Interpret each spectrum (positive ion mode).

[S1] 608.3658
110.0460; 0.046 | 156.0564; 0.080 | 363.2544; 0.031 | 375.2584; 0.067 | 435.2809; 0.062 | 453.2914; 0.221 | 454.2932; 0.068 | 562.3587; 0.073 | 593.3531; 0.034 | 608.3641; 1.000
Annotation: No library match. Formula: undetermined. Losses from the precursor: CH2O2 to 562.3587. tR 3.3 min.

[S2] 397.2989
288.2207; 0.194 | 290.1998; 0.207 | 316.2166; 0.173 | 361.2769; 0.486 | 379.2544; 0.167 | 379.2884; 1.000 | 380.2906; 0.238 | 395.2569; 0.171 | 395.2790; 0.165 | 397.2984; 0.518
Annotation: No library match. Formula: undetermined. Losses from the precursor: H2O to 379.2884, 2 H2O to 361.2769. tR 3.7 min.

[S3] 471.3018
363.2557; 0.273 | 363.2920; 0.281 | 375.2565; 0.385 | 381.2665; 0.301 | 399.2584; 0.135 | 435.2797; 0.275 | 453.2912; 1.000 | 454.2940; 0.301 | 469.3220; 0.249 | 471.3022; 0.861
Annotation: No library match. Formula: undetermined. Losses from the precursor: H2O to 453.2912, 2 H2O to 435.2797. tR 3.8 min.

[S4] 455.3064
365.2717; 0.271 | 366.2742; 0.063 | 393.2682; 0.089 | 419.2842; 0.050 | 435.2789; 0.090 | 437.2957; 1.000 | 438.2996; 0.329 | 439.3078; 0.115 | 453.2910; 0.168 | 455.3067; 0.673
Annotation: Tentative composition C31H39N2O+. Confidence 0.61. tR 3.9 min.
Peaks: 455.3067 C31H39N2O+ (precursor); 437.2957 C31H37N2+; 365.2717 C25H35NO+•

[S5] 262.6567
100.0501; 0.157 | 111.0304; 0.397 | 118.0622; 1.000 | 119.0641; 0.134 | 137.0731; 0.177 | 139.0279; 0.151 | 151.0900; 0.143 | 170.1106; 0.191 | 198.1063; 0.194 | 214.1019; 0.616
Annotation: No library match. Formula: undetermined. tR 3.3 min.

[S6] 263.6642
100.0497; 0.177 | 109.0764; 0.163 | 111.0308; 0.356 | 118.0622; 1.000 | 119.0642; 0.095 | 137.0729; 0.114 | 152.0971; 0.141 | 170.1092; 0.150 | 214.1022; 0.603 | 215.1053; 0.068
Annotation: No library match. Formula: undetermined. tR 3.4 min.

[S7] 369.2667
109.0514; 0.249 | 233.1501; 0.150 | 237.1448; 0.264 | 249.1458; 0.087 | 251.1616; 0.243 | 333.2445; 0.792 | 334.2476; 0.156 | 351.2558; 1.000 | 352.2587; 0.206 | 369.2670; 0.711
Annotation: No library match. Formula: undetermined. Losses from the precursor: H2O to 351.2558, 2 H2O to 333.2445. tR 3.5 min.

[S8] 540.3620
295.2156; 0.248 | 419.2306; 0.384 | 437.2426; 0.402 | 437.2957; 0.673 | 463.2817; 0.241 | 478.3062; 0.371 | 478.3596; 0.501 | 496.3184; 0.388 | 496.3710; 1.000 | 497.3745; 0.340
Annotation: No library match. Formula: undetermined. Losses from the precursor: CO2 to 496.3710. tR 3.6 min.

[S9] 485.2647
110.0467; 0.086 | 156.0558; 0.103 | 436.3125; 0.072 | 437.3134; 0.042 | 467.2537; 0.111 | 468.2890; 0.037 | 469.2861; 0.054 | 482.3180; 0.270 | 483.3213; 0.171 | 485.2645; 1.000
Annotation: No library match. Formula: undetermined. Losses from the precursor: H2O to 467.2537. tR 3.6 min.

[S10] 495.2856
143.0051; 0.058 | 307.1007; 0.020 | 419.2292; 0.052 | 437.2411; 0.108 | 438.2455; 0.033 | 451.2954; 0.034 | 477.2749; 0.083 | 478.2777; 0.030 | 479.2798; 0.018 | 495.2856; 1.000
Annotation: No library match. Formula: undetermined. Losses from the precursor: H2O to 477.2749, CO2 to 451.2954. tR 3.8 min.

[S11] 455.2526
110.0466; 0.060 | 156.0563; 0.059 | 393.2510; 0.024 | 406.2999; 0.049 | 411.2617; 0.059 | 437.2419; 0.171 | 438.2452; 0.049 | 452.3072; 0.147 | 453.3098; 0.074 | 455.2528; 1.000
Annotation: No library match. Formula: undetermined. Losses from the precursor: H2O to 437.2419, CO2 to 411.2617. tR 3.6 min.

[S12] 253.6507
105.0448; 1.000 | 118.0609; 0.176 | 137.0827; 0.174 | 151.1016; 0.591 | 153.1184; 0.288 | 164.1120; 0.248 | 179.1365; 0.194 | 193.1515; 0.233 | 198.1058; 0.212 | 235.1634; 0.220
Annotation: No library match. Formula: undetermined. tR 3.3 min.

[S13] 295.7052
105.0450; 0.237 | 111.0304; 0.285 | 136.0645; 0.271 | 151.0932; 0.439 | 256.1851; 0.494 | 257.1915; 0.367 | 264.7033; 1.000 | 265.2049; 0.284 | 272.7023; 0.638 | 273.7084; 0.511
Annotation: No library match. Formula: undetermined. tR 3.3 min.

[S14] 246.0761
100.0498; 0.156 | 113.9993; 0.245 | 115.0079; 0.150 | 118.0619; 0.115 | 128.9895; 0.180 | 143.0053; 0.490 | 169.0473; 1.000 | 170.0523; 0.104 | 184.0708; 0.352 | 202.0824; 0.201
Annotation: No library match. Formula: undetermined. Low-mass fragments fit 100.0498 C3H6N3O+. tR 3.9 min.

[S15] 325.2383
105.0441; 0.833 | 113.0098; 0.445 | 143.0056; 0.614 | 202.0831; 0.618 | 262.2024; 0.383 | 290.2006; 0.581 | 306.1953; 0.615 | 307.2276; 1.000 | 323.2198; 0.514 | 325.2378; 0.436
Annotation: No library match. Formula: undetermined. Losses from the precursor: H2O to 307.2276, H2O + NH3 to 290.2006. Low-mass fragments fit 105.0441 C6H5N2+. tR 3.6 min.

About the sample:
Source given for the study: Several mushrooms species
Mass spectrometer: impact HD
Sample metadata: extract: methanol; setting: wild collected, mushroom festival, rural; material: mushroom fruiting body tissue
Project: Mount Pisgah Mushrooms 2019 Samples
Accession: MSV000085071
